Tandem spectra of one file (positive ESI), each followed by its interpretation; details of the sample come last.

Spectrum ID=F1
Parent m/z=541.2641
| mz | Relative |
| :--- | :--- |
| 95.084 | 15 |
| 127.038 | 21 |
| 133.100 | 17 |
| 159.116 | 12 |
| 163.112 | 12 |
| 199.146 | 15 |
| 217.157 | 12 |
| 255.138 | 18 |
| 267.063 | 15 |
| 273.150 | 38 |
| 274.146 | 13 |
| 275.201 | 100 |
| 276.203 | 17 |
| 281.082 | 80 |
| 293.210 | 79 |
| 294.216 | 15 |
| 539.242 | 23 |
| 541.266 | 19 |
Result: Ion C27H41O11+, likely [M+H]+ of C27H40O11; structure open. This scan alone may not settle the call. Eluted at 3.8 min.
Annotated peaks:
  541.266 = C27H41O11+ precursor
  293.210 = C18H29O3+
  281.082 = C17H13O4+
  275.201 = C18H27O2+
  273.150 = C17H21O3+
  255.138 = C17H19O2+
  163.112 = C11H15O+
  127.038 = C6H7O3+

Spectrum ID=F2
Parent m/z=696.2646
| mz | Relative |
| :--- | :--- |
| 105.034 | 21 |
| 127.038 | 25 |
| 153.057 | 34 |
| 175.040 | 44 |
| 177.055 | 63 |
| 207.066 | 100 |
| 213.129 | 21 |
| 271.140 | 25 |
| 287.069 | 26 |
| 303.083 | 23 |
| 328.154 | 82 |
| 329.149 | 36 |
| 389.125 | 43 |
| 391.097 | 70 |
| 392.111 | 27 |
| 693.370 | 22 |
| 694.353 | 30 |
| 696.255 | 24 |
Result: Ion C36H42NO13+, likely [M+H]+ of C36H41NO13; structure open. This scan alone may not settle the call. Eluted at 4.0 min.
Annotated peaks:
  392.111 = C19H20O9+•
  389.125 = C23H19NO5+•
  328.154 = C19H22NO4+
  271.140 = C10H23O8+
  207.066 = C11H11O4+
  177.055 = C10H9O3+
  175.040 = C10H7O3+
  153.057 = C11H7N+•
  127.038 = C6H7O3+
  105.034 = C7H5O+

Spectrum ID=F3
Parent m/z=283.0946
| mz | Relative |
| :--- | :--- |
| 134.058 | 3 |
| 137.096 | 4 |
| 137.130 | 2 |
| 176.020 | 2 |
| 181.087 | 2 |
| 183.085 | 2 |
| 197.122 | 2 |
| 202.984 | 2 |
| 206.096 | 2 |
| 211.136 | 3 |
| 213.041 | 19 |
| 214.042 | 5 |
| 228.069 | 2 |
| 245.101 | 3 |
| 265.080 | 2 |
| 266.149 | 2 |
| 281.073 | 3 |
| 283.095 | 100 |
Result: Ion formula probably C15H16NaO4+. Another ion of the same compound would help confirm this. Eluted at 3.9 min.

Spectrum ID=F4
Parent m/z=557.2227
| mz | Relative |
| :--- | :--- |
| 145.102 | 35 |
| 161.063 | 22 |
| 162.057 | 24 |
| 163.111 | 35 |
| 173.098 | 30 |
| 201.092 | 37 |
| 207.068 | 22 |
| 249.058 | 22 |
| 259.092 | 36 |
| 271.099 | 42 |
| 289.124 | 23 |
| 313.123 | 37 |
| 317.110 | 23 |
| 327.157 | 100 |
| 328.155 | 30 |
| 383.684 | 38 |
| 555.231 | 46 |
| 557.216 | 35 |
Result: Ion formula probably C26H37O13+. This scan alone may not settle the call. Eluted at 3.9 min.

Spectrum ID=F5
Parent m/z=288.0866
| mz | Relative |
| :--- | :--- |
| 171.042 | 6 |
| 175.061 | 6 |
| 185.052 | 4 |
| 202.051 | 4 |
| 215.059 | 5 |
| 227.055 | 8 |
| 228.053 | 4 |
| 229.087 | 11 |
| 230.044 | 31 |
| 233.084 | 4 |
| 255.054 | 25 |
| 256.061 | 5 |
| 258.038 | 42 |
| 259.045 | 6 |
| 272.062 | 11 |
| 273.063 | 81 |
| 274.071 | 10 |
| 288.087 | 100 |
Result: Ion formula C15H14NO5+; adduct and structure open. This scan alone may not settle the call. Eluted at 4.0 min.

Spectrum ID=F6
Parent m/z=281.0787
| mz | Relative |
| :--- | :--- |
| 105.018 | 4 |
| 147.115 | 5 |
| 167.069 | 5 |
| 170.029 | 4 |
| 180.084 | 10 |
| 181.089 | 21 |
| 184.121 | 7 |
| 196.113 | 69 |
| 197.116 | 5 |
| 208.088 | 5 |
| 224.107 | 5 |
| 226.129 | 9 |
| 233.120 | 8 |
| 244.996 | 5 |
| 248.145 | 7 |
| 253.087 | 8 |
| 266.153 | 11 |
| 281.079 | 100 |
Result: Ion formula probably C15H14NaO4+. This scan alone may not settle the call. Some main peaks are unassigned, so the spectrum may be mixed. Eluted at 4.0 min.

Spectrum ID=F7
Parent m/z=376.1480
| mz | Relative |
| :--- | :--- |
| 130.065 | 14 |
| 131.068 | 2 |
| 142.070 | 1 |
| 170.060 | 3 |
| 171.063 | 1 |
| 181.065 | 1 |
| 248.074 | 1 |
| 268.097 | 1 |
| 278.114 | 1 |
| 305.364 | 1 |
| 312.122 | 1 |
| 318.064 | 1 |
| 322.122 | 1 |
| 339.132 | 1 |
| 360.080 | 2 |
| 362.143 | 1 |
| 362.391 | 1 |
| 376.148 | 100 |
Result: Ion formula probably C22H22N3OS+. Eluted at 3.9 min.
Chance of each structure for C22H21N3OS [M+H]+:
  CC(C)C1c2[nH]c3ccccc3c2CC2C(=O)N(c3ccccc3)C(=S)N21, p=0.07
  CCCN1C(=O)C2Cc3c([nH]c4ccccc34)C(c3ccccc3)N2C1=S, p=0.05
  not listed, p=0.88
Annotated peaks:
  376.148 = C22H22N3OS+ precursor
  181.065 = C13H9O+ (C9H13N3S lost)
  170.060 = C11H8NO+
  130.065 = C9H8N+

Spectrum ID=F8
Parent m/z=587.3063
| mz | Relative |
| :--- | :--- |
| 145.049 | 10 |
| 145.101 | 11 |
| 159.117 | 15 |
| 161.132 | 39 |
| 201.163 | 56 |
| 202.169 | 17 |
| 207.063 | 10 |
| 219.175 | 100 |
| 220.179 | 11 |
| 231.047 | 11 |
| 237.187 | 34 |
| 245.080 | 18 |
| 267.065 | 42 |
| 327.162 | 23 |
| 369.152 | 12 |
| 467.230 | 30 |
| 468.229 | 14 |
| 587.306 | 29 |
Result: Ion formula probably C29H47O12+. Eluted at 3.8 min.
Annotated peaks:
  587.306 = C29H47O12+ precursor
  267.065 = C16H11O4+
  245.080 = C14H13O4+
  219.175 = C15H23O+
  201.163 = C15H21+
  159.117 = C12H15+
  145.101 = C11H13+
  145.049 = C6H9O4+

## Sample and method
Source: Citrus sinensis
Mass spectrometer: maXis 4G
Preparation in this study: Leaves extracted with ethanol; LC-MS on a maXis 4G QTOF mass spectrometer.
Material: leaf
Method: maXis 4G LC-MS
Extract: ethanol
Study: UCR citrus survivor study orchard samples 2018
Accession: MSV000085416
